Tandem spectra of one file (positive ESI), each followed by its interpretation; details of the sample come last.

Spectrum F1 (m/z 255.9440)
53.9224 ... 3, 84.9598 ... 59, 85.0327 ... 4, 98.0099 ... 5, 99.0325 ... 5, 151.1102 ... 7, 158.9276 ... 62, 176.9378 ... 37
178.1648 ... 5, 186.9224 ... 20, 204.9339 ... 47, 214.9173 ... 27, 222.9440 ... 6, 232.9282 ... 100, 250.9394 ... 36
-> Likely inorganic or metal-containing ion. Confidence 0.80. RT = 5.6 min

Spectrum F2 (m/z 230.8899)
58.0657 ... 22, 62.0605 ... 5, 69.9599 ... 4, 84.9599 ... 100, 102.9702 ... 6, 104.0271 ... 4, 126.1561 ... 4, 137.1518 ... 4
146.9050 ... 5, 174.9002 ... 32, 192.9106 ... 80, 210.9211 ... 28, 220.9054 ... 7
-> Likely inorganic or metal-containing ion. Confidence 0.80. RT = 5.5 min

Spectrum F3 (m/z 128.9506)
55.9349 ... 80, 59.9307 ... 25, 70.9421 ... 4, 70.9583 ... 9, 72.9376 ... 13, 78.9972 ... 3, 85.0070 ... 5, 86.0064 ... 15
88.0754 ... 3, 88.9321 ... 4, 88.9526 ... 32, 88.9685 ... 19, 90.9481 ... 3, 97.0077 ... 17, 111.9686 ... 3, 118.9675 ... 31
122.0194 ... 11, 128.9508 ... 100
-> Likely inorganic or metal-containing ion. Confidence 0.80. RT = 5.5 min

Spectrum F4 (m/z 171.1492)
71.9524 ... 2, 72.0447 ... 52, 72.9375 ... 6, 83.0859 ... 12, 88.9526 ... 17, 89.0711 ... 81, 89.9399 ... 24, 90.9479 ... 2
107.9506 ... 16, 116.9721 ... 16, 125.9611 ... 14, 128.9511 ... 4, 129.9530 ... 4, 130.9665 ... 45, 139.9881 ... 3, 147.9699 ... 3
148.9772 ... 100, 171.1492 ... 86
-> Best ion formula, uncertain: C9H19N2O+. Much of the strong signal is not assigned to this ion. RT = 5.6 min

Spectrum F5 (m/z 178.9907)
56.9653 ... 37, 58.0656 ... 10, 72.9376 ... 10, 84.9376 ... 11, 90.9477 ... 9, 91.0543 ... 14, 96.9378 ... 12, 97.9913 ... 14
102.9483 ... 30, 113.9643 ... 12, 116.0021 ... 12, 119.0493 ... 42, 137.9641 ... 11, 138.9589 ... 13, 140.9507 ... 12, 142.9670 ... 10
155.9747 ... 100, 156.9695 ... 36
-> Likely inorganic or metal-containing ion. Confidence 0.80. RT = 5.1 min

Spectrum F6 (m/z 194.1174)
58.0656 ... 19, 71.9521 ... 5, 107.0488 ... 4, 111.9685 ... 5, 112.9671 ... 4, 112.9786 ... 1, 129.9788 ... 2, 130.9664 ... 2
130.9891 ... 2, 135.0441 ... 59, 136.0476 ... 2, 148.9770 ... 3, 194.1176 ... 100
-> Composition C11H16NO2+; not identified further. This scan alone may not settle the call. Confidence 0.98. RT = 5.3 min.
Structure candidates for C11H16NO2 [M]+, most likely first: (4-carboxyphenyl)methyl-trimethylazanium, C[N+](C)(C)Cc1ccc(C(=O)O)cc1: 0.34; not listed: 0.66
Peaks: 58.0656 C3H8N+; 107.0488 C7H7O+ loss of C4H9NO; 135.0441 C8H7O2+ loss of C3H9N; 194.1176 C11H16NO2+ (precursor)

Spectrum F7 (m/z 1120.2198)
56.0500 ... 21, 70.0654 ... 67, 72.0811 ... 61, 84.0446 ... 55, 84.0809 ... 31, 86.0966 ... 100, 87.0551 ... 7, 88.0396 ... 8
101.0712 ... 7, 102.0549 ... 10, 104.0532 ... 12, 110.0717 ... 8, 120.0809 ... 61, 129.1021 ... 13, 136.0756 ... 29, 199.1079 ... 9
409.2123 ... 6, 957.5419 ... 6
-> Small ions: 136.0756 C8H10NO+, 129.1021 C6H13N2O+, 120.0809 C8H10N+, 110.0717 C5H8N3+, 102.0549 C4H8NO2+, 101.0712 C4H9N2O+, 88.0396 C3H6NO2+, 87.0551 C3H7N2O+, 86.0966 C5H12N+, 84.0809 C5H10N+, 84.0446 C4H6NO+, 72.0811 C4H10N+, 70.0654 C4H8N+, 56.0500 C3H6N+. Commonly read as 136.0756 (tyrosine immonium), 120.0809 (phenylalanine immonium), 86.0966 (leucine or isoleucine immonium), though other structures fit. No confident formula. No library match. RT = 5.2 min

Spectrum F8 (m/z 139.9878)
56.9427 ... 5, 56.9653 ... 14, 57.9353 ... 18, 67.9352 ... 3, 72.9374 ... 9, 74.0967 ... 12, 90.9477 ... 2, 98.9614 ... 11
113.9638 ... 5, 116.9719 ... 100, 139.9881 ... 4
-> Likely inorganic or metal-containing ion. Confidence 0.80. RT = 5.5 min

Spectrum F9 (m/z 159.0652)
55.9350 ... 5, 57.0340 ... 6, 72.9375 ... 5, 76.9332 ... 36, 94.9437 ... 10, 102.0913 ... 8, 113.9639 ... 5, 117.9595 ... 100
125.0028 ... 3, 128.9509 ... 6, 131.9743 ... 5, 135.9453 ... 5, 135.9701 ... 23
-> Likely inorganic or metal-containing ion. Confidence 0.80. RT = 5.4 min

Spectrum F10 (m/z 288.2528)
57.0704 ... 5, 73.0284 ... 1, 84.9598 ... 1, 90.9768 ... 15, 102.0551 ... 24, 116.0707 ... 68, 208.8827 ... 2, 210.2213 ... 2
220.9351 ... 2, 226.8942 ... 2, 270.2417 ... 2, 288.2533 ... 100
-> [M+H]+ of C16H33NO3; probably 2-(dodecylamino)-3-hydroxybutanoic acid, CCCCCCCCCCCCNC(C(=O)O)C(C)O or a near isomer. Likely class: Carboxylic acids and derivatives. Confidence 0.80. RT = 5.1 min.
Structure candidates for C16H33NO3 [M+H]+, most likely first: 2-(dodecylamino)-3-hydroxybutanoic acid, CCCCCCCCCCCCNC(C(=O)O)C(C)O: 0.35; 3-[2-hydroxydodecyl(methyl)amino]propanoic acid, CCCCCCCCCCC(O)CN(C)CCC(=O)O: 0.06; not listed: 0.59
Peaks: 57.0704 C4H9+; 102.0551 C4H8NO2+; 116.0707 C5H10NO2+; 288.2533 C16H34NO3+ (precursor)

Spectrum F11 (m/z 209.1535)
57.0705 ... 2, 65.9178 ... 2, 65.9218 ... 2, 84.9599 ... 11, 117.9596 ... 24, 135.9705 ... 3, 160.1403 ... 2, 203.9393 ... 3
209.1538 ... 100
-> Best ion formula, uncertain: C13H21O2+. This scan alone may not settle the call. RT = 5.7 min

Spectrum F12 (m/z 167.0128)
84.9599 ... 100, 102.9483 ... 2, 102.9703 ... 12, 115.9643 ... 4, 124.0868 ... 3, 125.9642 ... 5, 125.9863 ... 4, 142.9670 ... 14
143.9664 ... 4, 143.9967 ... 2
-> Likely inorganic or metal-containing ion. Confidence 0.80. RT = 5.4 min

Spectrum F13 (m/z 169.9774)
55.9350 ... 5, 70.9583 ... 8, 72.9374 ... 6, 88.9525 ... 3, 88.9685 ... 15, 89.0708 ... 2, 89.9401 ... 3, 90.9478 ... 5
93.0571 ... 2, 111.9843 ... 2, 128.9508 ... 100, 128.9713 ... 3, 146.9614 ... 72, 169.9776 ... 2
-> Likely inorganic or metal-containing ion. Confidence 0.80. RT = 5.3 min

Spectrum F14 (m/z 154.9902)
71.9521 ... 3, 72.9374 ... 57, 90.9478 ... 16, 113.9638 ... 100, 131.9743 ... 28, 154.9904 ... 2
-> Likely inorganic or metal-containing ion. Confidence 0.80. RT = 5.3 min

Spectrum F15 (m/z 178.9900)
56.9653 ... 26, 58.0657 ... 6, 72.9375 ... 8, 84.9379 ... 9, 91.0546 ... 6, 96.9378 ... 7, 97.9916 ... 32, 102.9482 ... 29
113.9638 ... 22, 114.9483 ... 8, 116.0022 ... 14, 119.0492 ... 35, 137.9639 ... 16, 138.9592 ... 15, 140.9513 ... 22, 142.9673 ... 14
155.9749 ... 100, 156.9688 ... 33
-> Likely inorganic or metal-containing ion. Confidence 0.80. RT = 5.6 min

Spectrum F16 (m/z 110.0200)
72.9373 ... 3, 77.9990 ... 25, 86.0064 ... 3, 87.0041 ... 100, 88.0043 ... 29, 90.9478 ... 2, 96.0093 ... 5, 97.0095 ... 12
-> Likely magnesium adduct ion: MgC2H4N3O+. This scan alone may not settle the call. Confidence 0.89. RT = 5.5 min

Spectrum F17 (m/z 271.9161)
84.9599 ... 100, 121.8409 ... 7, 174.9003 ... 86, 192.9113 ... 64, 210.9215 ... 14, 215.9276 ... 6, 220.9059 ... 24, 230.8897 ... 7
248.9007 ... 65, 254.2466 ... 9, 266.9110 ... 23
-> Likely inorganic or metal-containing ion. Confidence 0.80. RT = 5.6 min

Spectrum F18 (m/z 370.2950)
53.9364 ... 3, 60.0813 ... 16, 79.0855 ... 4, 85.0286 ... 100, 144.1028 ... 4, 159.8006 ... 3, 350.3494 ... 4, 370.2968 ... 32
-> Ion C21H40NO4+, likely [M]+ of C21H40NO4; structure open. Likely class: Fatty Acyls. Confidence 0.87. RT = 5.7 min.
Peaks: 60.0813 C3H10N+; 85.0286 C4H5O2+; 370.2968 C21H40NO4+ (precursor)

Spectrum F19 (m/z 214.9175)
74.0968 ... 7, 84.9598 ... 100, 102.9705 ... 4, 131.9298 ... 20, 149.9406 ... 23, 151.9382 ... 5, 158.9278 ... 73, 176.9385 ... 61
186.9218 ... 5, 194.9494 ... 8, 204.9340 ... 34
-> Likely inorganic or metal-containing ion. Confidence 0.80. RT = 5.5 min

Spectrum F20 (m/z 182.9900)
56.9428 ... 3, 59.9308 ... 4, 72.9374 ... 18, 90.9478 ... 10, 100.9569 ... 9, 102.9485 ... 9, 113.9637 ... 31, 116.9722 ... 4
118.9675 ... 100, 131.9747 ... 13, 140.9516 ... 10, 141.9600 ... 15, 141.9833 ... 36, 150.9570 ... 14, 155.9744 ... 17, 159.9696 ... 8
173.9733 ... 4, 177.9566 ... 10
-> Likely inorganic or metal-containing ion. Confidence 0.80. RT = 5.3 min

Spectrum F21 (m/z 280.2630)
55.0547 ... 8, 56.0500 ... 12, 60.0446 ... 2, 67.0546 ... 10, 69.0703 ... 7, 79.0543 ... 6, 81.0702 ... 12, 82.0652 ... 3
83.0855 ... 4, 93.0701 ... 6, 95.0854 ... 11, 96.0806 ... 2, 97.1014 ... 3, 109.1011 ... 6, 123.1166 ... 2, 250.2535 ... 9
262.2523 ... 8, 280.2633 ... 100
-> A weak lead: SPB 18:2;O2, C18H35NO2, [M+H-H2O]+. Confidence 0.66. RT = 5.5 min.
Peaks: 55.0547 C4H7+; 56.0500 C3H6N+; 60.0446 C2H6NO+; 67.0546 C5H7+; 69.0703 C5H9+; 79.0543 C6H7+; 81.0702 C6H9+; 82.0652 C5H8N+; 83.0855 C6H11+; 93.0701 C7H9+; 95.0854 C7H11+; 96.0806 C6H10N+; 97.1014 C7H13+; 109.1011 C8H13+; 123.1166 C9H15+; 250.2535 C17H32N+ loss of CH2O; 262.2523 C18H32N+ loss of H2O; 280.2633 C18H34NO+ (precursor)

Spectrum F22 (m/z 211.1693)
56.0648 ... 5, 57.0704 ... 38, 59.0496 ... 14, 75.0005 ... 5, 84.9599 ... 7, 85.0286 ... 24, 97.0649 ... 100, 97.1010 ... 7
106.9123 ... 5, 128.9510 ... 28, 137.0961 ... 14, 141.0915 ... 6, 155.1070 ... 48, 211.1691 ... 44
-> Ion C13H23O2+, likely [M+H]+ of C13H22O2; structure open. Likely class: Organooxygen compounds. Confidence 0.87. RT = 5.7 min.
Peaks: 57.0704 C4H9+; 59.0496 C3H7O+; 85.0286 C4H5O2+; 97.0649 C6H9O+; 97.1010 C7H13+; 137.0961 C9H13O+ loss of C4H10O; 141.0915 C8H13O2+ loss of C5H10; 155.1070 C9H15O2+ loss of C4H8; 211.1691 C13H23O2+ (precursor)

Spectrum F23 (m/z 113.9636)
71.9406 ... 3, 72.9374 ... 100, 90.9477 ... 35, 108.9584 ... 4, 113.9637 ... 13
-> Likely inorganic or metal-containing ion. Confidence 0.80. RT = 5.2 min

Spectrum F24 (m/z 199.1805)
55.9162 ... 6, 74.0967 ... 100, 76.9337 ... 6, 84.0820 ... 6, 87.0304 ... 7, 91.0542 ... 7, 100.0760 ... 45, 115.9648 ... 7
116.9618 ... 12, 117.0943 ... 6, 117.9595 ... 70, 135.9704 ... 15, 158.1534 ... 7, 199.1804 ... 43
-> Ion C11H23N2O+, likely [M+H]+ of C11H22N2O; structure open. Likely class: Organic carbonic acids and derivatives. Confidence 0.76. RT = 5.7 min.
Structure candidates for C11H22N2O [M+H]+, most likely first: 3-cyclohexyl-1,1-diethylurea, CCN(CC)C(=O)NC1CCCCC1: 0.49; not listed: 0.51
Peaks: 74.0967 C4H12N+; 91.0542 C7H7+; 100.0760 C5H10NO+ loss of C6H13N; 158.1534 C9H20NO+ loss of C2H3N; 199.1804 C11H23N2O+ (precursor)

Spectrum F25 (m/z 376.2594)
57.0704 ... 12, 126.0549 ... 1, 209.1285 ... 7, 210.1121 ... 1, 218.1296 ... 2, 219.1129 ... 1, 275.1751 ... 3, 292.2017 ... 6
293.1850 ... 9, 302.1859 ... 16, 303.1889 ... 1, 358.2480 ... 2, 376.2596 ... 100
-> Likely CC(C)(C)C(=O)Nc1cc(NC(=O)C(C)(C)C)cc(NC(=O)C(C)(C)C)c1 (C21H33N3O3, [M+H]+). Confidence 0.76. RT = 5.3 min.
Structure candidates for C21H33N3O3 [M+H]+, most likely first: CC(C)(C)C(=O)Nc1cc(NC(=O)C(C)(C)C)cc(NC(=O)C(C)(C)C)c1: 0.76; not listed: 0.24
Peaks: 57.0704 C4H9+ (*C(C)(C)C); 126.0549 C6H8NO2+; 209.1285 C11H17N2O2+; 210.1121 C11H16NO3+; 218.1296 C12H16N3O+; 219.1129 C12H15N2O2+; 275.1751 C16H23N2O2+ (*c1cc(NC(=O)C(C)(C)C)cc(NC(=O)C(C)(C)C)c1); 292.2017 C16H26N3O2+ (*Nc1cc(NC(=O)C(C)(C)C)cc(NC(=O)C(C)(C)C)c1); 302.1859 C17H24N3O2+ loss of C4H10O; 358.2480 C21H32N3O2+ loss of H2O; 376.2596 C21H34N3O3+ (precursor)

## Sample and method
Organism or sample type: Mus musculus
Instrument: Q Exactive
Preparation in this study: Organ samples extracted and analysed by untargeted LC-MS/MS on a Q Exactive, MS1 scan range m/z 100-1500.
Sex: female
Title: ABX 3D Mouse Plates 22-28
Keywords: 3DMouse
Repository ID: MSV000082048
